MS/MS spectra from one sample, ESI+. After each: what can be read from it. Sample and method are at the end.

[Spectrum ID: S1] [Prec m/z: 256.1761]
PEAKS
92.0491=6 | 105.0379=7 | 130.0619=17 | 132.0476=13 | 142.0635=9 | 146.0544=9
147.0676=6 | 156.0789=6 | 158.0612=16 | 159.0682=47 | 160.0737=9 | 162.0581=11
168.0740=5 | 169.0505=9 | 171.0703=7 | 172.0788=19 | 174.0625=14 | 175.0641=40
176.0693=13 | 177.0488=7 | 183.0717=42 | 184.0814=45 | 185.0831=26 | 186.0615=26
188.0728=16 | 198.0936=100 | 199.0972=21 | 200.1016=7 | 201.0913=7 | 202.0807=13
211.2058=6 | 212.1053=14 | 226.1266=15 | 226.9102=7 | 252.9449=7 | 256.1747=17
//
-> Reads as magnesium adduct ion (MgC13H25N2Na+). (p = 0.52). tR 232 s.

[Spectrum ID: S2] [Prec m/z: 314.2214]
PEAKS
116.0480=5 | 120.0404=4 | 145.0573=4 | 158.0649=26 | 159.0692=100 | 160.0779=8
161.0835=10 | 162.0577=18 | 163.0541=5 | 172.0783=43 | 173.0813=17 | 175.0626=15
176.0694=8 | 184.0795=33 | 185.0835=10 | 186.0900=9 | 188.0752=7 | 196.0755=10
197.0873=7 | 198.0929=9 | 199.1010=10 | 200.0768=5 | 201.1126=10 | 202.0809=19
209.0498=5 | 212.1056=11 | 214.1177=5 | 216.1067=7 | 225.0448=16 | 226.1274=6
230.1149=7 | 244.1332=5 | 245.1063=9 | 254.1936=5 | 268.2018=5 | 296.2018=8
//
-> Reads as calcium adduct ion (CaC17H33NNa+). (p = 0.66). tR 276 s.

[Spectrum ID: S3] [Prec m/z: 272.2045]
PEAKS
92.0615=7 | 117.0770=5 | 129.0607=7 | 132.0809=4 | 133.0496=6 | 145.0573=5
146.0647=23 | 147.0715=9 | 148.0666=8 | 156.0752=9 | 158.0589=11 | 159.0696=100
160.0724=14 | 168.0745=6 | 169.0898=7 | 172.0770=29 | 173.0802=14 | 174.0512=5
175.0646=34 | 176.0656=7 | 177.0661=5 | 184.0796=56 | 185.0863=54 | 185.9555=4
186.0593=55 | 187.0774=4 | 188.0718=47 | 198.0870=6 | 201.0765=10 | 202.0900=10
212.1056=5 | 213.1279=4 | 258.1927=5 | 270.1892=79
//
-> Likely formula C18H25NO ([M+H]+, ion C18H26NO+). tR 276 s.

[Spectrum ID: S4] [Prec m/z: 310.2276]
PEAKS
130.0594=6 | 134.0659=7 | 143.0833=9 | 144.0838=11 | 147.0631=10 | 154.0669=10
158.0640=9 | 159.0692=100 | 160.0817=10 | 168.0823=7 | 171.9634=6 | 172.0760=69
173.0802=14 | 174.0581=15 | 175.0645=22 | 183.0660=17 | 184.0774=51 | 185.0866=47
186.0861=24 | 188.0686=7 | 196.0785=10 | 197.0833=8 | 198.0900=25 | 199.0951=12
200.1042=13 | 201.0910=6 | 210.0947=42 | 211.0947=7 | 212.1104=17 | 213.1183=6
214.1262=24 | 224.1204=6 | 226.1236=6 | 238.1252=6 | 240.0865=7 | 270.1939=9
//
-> Reads as calcium adduct ion (CaC16H34N2O+). (p = 0.59). tR 302 s.

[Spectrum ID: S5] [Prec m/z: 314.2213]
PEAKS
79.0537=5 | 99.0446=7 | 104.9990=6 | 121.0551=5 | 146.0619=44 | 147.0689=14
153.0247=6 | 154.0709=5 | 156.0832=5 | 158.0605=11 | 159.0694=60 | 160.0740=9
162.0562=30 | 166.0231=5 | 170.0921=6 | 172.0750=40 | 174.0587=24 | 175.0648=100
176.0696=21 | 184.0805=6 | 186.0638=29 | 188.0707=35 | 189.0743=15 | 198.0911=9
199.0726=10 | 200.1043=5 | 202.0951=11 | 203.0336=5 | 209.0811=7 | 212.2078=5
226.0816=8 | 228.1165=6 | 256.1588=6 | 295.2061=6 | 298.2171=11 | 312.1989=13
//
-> Reads as magnesium adduct ion (MgC16H31N2ONa+). (p = 0.61). tR 306 s.

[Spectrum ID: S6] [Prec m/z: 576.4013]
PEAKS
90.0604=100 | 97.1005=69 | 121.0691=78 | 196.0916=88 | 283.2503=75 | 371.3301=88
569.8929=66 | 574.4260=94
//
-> Tentative composition C30H59NO7P+. (p = 0.51). tR 414 s.
Assigned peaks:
- m/z 97.1005 C7H13+

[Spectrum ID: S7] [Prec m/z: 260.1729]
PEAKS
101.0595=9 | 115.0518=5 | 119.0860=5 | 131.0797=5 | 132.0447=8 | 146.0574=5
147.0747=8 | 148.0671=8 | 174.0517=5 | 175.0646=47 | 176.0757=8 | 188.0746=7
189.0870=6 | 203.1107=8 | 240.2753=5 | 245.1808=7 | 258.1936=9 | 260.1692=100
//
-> Reads as calcium adduct ion (CaC15H26N+). This scan alone may not settle the call. (p = 0.76). tR 437 s.

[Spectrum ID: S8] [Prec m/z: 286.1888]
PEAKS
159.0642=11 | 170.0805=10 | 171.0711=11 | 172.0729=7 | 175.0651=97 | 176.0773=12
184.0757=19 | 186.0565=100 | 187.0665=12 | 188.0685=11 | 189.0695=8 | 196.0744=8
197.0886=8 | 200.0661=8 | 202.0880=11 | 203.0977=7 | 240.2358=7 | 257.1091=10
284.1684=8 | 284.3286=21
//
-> Reads as calcium adduct ion (CaC17H28N+). This scan alone may not settle the call. (p = 0.76). tR 437 s.

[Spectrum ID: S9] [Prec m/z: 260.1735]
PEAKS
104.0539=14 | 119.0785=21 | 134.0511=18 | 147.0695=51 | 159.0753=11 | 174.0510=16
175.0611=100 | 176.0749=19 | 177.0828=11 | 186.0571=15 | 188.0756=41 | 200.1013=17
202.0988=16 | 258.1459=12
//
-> Reads as calcium adduct ion (CaC15H26N+). This scan alone may not settle the call. (p = 0.67). tR 460 s.

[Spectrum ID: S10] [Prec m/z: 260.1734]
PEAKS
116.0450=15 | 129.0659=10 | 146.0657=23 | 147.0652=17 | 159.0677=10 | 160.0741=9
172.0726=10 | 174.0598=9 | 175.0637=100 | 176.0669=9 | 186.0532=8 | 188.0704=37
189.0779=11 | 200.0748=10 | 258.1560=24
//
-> Reads as calcium adduct ion (CaC15H26N+). This scan alone may not settle the call. (p = 0.68). tR 507 s.

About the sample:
Organism: Pseudomonas aeruginosa
Acquired on: microTOF LC
Study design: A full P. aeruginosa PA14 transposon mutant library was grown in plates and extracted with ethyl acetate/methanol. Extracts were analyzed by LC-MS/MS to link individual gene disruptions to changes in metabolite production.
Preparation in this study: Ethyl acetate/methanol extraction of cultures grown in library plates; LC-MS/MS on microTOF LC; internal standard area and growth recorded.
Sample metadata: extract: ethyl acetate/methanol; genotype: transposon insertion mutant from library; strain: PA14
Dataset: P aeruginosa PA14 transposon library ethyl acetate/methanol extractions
